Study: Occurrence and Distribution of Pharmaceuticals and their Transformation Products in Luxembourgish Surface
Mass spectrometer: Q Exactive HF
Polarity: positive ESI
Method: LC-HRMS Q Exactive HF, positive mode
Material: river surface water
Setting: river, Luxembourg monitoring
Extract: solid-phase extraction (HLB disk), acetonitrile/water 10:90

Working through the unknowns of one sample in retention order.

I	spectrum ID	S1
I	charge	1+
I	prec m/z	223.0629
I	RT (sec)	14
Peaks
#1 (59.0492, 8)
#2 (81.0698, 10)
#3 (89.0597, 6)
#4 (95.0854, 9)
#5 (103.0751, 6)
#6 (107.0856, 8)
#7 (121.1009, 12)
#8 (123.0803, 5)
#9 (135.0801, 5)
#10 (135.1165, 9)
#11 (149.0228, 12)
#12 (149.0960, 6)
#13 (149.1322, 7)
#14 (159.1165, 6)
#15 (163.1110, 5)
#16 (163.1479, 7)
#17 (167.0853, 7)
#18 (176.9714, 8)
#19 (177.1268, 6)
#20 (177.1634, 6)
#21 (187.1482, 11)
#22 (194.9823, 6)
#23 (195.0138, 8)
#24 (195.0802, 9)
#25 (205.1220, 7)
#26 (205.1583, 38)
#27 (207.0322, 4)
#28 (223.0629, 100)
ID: Fragments with one fitting formula: 135.0801 C9H11O+, 107.0856 C8H11+, 103.0751 C5H11O2+, 95.0854 C7H11+, 89.0597 C4H9O2+, 81.0698 C6H9+, 59.0492 C3H7O+. No confident formula. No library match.

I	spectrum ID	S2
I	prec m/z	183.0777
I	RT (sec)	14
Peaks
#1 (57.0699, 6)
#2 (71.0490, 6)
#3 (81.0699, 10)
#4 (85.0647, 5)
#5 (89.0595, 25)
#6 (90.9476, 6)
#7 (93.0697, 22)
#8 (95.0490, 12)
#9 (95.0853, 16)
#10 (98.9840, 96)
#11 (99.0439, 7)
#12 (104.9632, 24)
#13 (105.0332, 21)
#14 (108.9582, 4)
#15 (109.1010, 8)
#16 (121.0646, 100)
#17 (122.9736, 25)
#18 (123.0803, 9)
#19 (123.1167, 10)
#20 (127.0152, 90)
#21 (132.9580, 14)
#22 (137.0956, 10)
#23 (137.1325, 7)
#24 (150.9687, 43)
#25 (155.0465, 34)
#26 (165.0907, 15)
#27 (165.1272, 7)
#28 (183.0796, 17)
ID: Ion formula C6H16O4P+; adduct and structure open.

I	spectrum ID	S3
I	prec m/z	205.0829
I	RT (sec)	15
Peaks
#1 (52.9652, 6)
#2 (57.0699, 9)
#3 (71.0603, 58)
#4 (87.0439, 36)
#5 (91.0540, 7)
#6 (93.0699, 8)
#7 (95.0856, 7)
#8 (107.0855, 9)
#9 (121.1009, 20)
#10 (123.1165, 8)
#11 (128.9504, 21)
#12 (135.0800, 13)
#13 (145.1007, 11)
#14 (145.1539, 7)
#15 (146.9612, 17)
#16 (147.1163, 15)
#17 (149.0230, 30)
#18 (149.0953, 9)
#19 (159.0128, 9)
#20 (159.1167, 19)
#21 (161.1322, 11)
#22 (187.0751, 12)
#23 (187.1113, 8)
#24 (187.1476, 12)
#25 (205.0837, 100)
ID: Ion formula C10H14NaO3+; adduct and structure open. This ion alone may not settle the call.

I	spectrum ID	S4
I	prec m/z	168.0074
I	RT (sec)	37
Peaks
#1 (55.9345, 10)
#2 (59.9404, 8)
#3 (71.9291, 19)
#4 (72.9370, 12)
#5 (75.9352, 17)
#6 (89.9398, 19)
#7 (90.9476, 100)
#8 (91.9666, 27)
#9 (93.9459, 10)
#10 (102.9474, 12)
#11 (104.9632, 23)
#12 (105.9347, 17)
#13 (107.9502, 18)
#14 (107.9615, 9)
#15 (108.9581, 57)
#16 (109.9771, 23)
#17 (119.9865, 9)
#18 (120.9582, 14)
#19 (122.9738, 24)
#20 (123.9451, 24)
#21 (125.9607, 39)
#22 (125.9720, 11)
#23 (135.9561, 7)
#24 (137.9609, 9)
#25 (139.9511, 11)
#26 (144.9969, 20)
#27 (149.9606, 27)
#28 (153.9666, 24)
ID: Likely inorganic or metal-containing ion.

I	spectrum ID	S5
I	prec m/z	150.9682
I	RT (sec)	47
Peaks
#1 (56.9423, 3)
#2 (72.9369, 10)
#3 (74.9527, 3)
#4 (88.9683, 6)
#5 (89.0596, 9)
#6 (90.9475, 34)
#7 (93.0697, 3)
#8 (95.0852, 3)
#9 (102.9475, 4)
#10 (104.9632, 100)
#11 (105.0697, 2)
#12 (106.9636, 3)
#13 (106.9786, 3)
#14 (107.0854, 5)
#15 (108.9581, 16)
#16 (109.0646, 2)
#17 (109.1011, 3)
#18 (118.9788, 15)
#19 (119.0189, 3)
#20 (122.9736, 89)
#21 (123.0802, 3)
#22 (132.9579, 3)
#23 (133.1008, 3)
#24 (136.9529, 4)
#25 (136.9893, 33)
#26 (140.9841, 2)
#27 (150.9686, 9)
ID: Likely inorganic or metal-containing ion.

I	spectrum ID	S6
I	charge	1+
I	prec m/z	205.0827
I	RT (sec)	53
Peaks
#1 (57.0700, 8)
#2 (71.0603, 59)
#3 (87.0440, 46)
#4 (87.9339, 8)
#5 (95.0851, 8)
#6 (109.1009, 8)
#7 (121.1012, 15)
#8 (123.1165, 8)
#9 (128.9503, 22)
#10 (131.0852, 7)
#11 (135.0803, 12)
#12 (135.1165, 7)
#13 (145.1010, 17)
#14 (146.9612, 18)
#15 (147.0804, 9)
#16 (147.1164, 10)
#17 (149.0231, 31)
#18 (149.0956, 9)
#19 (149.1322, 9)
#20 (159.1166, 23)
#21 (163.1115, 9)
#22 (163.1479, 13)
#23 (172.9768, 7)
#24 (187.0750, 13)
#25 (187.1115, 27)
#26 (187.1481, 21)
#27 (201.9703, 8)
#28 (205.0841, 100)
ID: Ion formula C10H14NaO3+; adduct and structure open. This ion alone may not settle the call.

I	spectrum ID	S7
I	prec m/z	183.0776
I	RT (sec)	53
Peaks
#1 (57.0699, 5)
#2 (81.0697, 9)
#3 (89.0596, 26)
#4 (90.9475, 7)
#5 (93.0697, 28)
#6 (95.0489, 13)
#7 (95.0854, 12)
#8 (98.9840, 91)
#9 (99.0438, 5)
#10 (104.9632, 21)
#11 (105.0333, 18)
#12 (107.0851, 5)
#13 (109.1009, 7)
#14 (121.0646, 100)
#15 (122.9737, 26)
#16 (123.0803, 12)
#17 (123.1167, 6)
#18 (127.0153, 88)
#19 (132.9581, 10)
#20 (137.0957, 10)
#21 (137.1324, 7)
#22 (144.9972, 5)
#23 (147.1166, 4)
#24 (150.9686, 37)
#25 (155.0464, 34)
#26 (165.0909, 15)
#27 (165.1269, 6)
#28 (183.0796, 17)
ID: Ion formula C6H16O4P+; adduct and structure open.

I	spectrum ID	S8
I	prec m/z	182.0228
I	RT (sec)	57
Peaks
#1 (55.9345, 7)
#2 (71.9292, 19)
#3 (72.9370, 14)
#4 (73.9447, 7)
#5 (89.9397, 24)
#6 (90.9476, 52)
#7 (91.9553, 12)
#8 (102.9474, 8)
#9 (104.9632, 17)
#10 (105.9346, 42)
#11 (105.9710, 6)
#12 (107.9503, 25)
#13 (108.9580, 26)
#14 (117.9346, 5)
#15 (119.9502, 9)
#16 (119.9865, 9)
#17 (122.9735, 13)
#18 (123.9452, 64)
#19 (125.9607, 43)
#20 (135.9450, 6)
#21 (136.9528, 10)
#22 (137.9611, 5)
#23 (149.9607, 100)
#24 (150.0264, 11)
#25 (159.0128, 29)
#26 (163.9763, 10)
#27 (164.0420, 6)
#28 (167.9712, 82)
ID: Likely inorganic or metal-containing ion.

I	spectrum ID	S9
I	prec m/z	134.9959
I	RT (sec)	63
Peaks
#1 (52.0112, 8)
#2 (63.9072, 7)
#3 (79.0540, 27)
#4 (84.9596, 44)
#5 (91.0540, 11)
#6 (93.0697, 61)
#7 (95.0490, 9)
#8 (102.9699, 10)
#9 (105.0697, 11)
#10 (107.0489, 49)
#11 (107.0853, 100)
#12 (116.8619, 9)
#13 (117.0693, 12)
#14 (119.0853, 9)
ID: No confident formula. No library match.

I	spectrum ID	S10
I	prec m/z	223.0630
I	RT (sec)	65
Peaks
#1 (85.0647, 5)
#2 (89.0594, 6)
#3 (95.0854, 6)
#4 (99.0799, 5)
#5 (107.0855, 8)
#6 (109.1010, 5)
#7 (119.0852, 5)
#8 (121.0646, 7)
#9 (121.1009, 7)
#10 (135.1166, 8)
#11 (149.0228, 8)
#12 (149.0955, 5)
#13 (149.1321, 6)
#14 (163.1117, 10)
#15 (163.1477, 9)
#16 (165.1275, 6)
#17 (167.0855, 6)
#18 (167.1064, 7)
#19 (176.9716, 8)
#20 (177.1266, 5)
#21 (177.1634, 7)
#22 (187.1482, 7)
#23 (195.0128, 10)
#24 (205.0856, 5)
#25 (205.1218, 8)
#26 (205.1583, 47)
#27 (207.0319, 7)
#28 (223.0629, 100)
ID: Fragments with one fitting formula: 121.0646 C8H9O+, 119.0852 C9H11+, 107.0855 C8H11+, 95.0854 C7H11+, 89.0594 C4H9O2+, 85.0647 C5H9O+. No confident formula. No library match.

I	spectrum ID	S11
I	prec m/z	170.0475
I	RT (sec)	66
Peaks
#1 (70.0651, 6) <C4H8N+ (H4O4S lost)>
#2 (74.0600, 1)
#3 (88.0756, 1)
#4 (92.0493, 1)
#5 (108.0112, 8) <C2H6NO2S+ (C2H6O2 lost)>
#6 (134.0266, 3) <C4H8NO2S+ (2 H2O lost)>
#7 (152.0373, 57) <C4H10NO3S+ (H2O lost)>
#8 (159.0129, 2)
#9 (170.0479, 100) <precursor>
ID: [M+H]+ of C4H11NO4S; best candidate, uncertain: 2-(2-hydroxyethylamino)ethanesulfonic acid, O=S(=O)(O)CCNCCO. Likely class: Organic sulfonic acids and derivatives.
Structure candidates for C4H11NO4S [M+H]+, most likely first: 2-(2-hydroxyethylamino)ethanesulfonic acid, O=S(=O)(O)CCNCCO 58% | not listed 42%

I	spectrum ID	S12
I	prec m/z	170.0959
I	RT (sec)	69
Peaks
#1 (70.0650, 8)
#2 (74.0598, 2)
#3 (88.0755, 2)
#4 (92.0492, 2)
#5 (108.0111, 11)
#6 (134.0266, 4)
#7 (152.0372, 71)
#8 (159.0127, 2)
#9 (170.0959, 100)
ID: Reads as calcium adduct ion (CaC6H16N3+).

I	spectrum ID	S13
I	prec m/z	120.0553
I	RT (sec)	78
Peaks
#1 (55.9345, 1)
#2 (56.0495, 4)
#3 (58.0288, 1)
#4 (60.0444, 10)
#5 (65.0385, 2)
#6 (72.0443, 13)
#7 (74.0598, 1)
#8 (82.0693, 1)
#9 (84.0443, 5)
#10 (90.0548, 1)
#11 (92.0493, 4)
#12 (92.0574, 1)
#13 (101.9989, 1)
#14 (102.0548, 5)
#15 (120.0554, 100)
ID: Ion formula C6H6N3+; adduct and structure open.

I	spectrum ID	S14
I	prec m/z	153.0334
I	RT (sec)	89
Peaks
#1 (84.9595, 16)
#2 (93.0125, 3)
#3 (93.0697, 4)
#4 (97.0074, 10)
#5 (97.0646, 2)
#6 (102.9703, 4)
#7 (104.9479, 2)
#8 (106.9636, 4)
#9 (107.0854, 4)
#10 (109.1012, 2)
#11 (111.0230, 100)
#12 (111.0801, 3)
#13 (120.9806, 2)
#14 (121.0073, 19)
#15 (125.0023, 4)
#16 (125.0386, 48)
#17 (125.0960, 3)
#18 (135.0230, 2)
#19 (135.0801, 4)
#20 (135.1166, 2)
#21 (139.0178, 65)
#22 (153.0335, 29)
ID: Losses from the precursor: CO to 125.0386, CH4O to 121.0073, C2H2O to 111.0230. No confident formula. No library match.

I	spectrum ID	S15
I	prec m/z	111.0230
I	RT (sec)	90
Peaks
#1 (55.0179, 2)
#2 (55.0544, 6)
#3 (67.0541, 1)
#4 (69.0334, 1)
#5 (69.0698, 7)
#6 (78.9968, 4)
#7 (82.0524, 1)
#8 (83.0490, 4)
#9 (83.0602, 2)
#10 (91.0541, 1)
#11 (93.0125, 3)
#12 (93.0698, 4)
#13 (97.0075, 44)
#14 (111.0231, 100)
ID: Ion formula C9H3+; adduct and structure open. May be an in-source fragment.

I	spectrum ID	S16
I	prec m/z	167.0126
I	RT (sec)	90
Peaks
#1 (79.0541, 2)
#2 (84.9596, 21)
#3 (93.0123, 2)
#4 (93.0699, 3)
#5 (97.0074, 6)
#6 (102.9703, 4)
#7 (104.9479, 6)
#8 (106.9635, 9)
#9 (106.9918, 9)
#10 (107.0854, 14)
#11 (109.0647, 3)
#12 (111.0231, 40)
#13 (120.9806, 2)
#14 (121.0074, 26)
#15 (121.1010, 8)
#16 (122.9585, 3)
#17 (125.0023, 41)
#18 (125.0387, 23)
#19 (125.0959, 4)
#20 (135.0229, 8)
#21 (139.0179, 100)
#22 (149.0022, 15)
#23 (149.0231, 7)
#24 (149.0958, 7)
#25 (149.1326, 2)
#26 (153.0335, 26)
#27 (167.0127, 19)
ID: Reads as calcium adduct ion (CaC5H7N2O2+).

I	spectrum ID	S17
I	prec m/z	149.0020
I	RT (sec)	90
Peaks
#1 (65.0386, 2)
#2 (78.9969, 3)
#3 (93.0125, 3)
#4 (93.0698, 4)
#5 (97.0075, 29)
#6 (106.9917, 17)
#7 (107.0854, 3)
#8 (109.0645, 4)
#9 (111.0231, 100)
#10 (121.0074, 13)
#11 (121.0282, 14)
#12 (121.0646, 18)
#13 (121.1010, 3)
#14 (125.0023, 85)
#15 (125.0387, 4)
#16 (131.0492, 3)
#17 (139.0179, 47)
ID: Losses from the precursor: CO to 121.0074, C2H2O to 106.9917. No confident formula. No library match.

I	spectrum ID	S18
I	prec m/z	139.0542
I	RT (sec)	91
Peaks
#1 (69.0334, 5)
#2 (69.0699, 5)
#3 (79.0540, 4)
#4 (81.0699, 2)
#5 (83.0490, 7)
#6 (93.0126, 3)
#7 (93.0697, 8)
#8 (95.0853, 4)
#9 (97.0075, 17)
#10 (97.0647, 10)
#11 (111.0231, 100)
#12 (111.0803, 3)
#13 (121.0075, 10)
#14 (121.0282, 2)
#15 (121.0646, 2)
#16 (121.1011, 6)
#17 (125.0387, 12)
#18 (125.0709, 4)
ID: Losses from the precursor: C2H4 to 111.0231, C3H6 to 97.0075. Ranked ion formulas (unconfirmed): C11H7+, score 0.58. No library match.

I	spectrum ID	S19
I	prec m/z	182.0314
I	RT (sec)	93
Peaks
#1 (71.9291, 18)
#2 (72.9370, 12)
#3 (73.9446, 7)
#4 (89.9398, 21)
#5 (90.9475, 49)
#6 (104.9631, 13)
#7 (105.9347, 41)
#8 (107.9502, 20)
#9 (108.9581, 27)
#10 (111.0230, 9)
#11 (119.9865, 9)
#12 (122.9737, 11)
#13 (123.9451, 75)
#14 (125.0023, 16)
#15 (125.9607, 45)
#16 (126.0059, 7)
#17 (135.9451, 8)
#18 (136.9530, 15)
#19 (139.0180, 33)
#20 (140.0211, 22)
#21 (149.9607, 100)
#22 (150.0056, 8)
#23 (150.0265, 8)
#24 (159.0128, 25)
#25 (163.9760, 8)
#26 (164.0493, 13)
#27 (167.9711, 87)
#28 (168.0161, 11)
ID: Likely inorganic or metal-containing ion.
